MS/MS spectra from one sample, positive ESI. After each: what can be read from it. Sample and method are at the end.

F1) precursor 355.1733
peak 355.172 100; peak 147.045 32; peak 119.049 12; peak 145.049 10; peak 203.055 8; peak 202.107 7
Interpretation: Best ion formula, uncertain: C16H28NaO7+. RT 223 s.

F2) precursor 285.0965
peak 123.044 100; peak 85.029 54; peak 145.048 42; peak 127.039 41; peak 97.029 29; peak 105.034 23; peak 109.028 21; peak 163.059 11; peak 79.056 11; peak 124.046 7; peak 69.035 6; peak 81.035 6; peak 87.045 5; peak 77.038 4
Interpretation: Likely Benzoyl-beta-D-glucoside, O=C(OC1OC(CO)C(O)C(O)C1O)c1ccccc1 or a close isomer (C13H16O7, [M+H]+). Class: Organooxygen compounds. Estimated probability 0.84. RT 164 s.
Candidates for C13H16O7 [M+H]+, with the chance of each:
  Benzoyl-beta-D-glucoside, O=C(OC1OC(CO)C(O)C(O)C1O)c1ccccc1: 0.37
  none of these: 0.63
Fragment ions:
  127.039 C6H7O3+
  123.044 C7H7O2+
  109.028 C6H5O2+
  105.034 C7H5O+
  97.029 C5H5O2+
  87.045 C4H7O2+
  85.029 C4H5O2+
  77.038 C6H5+

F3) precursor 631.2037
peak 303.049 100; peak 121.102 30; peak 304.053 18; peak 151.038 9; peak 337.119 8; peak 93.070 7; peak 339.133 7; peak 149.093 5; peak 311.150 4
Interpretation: Tentatively Cypellogin A, CC(C)(O)C1CC=C(C(=O)OCC2OC(Oc3c(-c4ccc(O)c(O)c4)oc4cc(O)cc(O)c4c3=O)C(O)C(O)C2O)CC1 or a related isomer (C31H34O14, [M+H]+). Class: Flavonoids. Estimated probability 0.52. RT 285 s.
Fragment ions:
  311.150 C16H23O6+
  303.049 C15H11O7+
  121.102 C9H13+
  93.070 C7H9+

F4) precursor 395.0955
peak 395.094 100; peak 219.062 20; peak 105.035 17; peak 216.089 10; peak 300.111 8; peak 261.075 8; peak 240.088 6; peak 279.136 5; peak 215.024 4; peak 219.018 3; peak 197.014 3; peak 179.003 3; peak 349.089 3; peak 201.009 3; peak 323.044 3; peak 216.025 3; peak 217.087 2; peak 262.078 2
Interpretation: Ion formula C16H20NaO10+; adduct and structure open. This ion alone may not settle the call. RT 195 s.

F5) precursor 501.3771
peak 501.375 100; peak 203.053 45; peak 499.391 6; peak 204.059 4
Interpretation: Ion C26H54NaO7+, likely [M+Na]+ of C26H54O7; structure open. This ion alone may not settle the call. Estimated probability 0.81. RT 511 s.
Fragment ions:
  501.375 C26H54NaO7+ precursor
  203.053 C6H12NaO6+

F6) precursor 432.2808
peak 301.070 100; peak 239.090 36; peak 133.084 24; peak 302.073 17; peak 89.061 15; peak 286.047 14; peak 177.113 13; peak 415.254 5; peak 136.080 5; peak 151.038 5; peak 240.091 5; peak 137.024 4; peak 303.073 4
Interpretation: Ion formula C18H42NO10+; adduct and structure open. This scan alone may not settle the call. Some main peaks are unassigned, so the spectrum may be mixed. RT 210 s.

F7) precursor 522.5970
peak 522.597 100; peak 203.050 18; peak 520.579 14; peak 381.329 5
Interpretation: Ion formula C36H76N+; adduct and structure open. RT 570 s.

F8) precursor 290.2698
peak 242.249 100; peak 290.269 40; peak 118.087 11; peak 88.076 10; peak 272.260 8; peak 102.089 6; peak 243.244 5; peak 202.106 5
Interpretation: Ion formula C16H36NO3+; adduct and structure open. RT 350 s.

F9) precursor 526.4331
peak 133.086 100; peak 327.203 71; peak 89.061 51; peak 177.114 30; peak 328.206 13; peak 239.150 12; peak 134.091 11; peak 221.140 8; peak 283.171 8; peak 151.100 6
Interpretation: Ion formula C27H60NO8+; adduct and structure open. RT 487 s.

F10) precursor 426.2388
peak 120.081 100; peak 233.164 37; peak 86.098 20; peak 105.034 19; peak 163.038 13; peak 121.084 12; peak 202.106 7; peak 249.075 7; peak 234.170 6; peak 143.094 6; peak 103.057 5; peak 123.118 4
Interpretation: Tentatively Leu-Phe-Phe, CC(C)CC(N)C(=O)NC(Cc1ccccc1)C(=O)NC(Cc1ccccc1)C(=O)O or a related isomer (C24H31N3O4, [M+H]+). Class: Polypeptides. Estimated probability 0.52. RT 262 s.
Candidates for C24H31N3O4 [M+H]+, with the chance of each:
  Phe-Leu-Phe, CC(C)CC(NC(=O)C(N)Cc1ccccc1)C(=O)NC(Cc1ccccc1)C(=O)O: 0.25
  Leu-Phe-Phe, CC(C)CC(N)C(=O)NC(Cc1ccccc1)C(=O)NC(Cc1ccccc1)C(=O)O: 0.14
  Phe-Phe-Leu, CC(C)CC(NC(=O)C(Cc1ccccc1)NC(=O)C(N)Cc1ccccc1)C(=O)O: 0.04
  Phe-Ile-Phe, CCC(C)C(NC(=O)C(N)Cc1ccccc1)C(=O)NC(Cc1ccccc1)C(=O)O: 0.03
  none of these: 0.54
Fragment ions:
  234.170 C11H24NO4+
  233.164 C14H21N2O+
  163.038 C7H5N3O2+•
  120.081 C8H10N+
  105.034 C7H5O+

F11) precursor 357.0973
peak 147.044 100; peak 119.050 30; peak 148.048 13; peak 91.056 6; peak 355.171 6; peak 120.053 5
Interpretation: Ion C19H17O7+, likely [M+H]+ of C19H16O7; structure open. Class: Cinnamic acids and derivatives. Estimated probability 0.77. RT 225 s.
Fragment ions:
  147.044 C9H7O2+
  119.050 C8H7O+

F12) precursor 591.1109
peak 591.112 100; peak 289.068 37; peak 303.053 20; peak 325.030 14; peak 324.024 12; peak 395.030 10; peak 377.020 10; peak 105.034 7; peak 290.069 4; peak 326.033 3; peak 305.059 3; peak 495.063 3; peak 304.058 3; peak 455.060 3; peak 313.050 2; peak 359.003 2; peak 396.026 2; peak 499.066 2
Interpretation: Ion C28H24NaO13+, likely [M+Na]+ of C28H24O13; structure open. RT 283 s.

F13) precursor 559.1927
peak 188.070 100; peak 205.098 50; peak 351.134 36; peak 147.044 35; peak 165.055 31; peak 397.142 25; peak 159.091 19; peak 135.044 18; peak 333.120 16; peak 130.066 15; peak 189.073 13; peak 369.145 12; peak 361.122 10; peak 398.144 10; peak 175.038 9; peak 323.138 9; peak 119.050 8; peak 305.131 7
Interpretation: Ion C27H31N2O11+, likely [M+H]+ of C27H30N2O11; structure open. Estimated probability 0.77. RT 216 s.
Candidates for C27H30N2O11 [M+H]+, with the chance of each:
  O=CC1=CCC2C(C(=O)NC(Cc3c[nH]c4ccccc34)C(=O)O)=COC(OC3OC(CO)C(O)C(O)C3O)C12 (in silico): 0.16
  none of these: 0.84
Fragment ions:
  369.145 C20H21N2O5+
  361.122 C26H17O2+
  351.134 C20H19N2O4+
  333.120 C17H19NO6+•
  323.138 C19H19N2O3+
  205.098 C11H13N2O2+
  188.070 C11H10NO2+
  175.038 C10H7O3+
  165.055 C9H9O3+
  159.091 C10H11N2+
  147.044 C9H7O2+
  135.044 C8H7O2+
  130.066 C9H8N+
  119.050 C8H7O+

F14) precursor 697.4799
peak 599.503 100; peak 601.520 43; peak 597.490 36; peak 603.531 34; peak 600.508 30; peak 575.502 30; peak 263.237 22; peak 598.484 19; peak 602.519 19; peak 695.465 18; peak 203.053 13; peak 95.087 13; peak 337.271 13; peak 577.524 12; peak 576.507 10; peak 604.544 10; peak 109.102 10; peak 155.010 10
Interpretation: Ion C39H70O8P+, likely [M+H]+ of C39H69O8P; structure open. Class: Glycerophospholipids. This scan alone may not settle the call. Estimated probability 0.91. RT 600 s.
Fragment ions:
  601.520 C39H69O4+ (loss of HO4P)
  599.503 C39H67O4+ (loss of H3PO4)
  597.490 C39H65O4+ (loss of H5O4P)
  575.502 C37H67O4+
  263.237 C18H31O+
  155.010 C3H8O5P+
  109.102 C8H13+

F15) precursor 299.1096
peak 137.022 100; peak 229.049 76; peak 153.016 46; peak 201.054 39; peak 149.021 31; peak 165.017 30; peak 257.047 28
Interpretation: Best ion formula, uncertain: C12H20NaO7+. This scan alone may not settle the call. RT 289 s.

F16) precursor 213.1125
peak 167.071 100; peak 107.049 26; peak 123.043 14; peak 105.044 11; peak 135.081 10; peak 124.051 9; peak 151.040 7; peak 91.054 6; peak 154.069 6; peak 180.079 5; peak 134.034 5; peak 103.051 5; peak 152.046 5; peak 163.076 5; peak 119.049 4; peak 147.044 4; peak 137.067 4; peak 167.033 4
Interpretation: Best ion formula, uncertain: C11H17O4+. This spectrum alone may not be enough to confirm it. Estimated probability 0.66. RT 173 s.
Fragment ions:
  167.071 C9H11O3+ (loss of C2H6O)
  163.076 C10H11O2+ (loss of CH6O2)
  151.040 C8H7O3+ (loss of C3H10O)
  147.044 C9H7O2+ (loss of C2H10O2)
  135.081 C9H11O+ (loss of C2H6O3)
  119.049 C8H7O+ (loss of C3H10O3)
  107.049 C7H7O+
  91.054 C7H7+

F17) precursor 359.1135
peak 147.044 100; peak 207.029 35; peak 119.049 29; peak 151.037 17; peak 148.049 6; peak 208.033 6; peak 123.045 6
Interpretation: No confident match or formula. RT 234 s.

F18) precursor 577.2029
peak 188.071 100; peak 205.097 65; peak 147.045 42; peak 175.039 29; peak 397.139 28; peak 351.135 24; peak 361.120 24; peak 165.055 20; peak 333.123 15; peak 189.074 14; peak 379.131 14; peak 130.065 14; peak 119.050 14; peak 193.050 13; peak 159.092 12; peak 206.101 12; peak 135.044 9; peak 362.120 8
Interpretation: Best ion formula, uncertain: C27H33N2O12+. This ion alone may not settle the call. Estimated probability 0.79. RT 213 s.
Fragment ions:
  397.139 C21H21N2O6+
  351.135 C20H19N2O4+
  333.123 C20H17N2O3+
  205.097 C11H13N2O2+
  193.050 C10H9O4+
  188.071 C11H10NO2+
  175.039 C10H7O3+
  165.055 C9H9O3+
  159.092 C10H11N2+
  147.045 C9H7O2+
  135.044 C8H7O2+
  130.065 C9H8N+
  119.050 C8H7O+

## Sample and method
Source given for the study: food metagenome
Mass spectrometer: maXis
Beverage category: cranberry
Method: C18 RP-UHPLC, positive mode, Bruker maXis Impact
Material: cranberry juice
Extract: ethanol extraction
Title: GFOP beverage
Keywords: food, beverage
Accession: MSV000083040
